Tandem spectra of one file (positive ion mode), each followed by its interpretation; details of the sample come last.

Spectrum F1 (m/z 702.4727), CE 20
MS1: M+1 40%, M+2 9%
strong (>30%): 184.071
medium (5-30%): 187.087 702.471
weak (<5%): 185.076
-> Tentative composition C37H69NO9P+. A better scan would help confirm this. Elutes at 143 s.

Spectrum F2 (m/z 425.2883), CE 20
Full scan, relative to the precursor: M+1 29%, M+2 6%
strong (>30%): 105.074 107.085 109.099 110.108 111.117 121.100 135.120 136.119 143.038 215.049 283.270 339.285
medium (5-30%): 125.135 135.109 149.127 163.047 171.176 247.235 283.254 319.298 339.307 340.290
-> Fragments with one fitting formula: 111.117 C8H15+, 107.085 C8H11+. Elutes at 144 s.

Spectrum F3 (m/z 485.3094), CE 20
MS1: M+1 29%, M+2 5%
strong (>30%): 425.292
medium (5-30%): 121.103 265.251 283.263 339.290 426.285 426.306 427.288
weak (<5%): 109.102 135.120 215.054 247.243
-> The ion is C26H45O8+. A better scan would help confirm this. Elutes at 144 s.

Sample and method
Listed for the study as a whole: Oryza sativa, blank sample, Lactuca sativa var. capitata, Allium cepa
MS platform: Waters Xevo G2 Q-Tof
Sample: organism: Sesamum indicum; tissue: leaf, stem; growth med: soil (promix and vermiculite)
Data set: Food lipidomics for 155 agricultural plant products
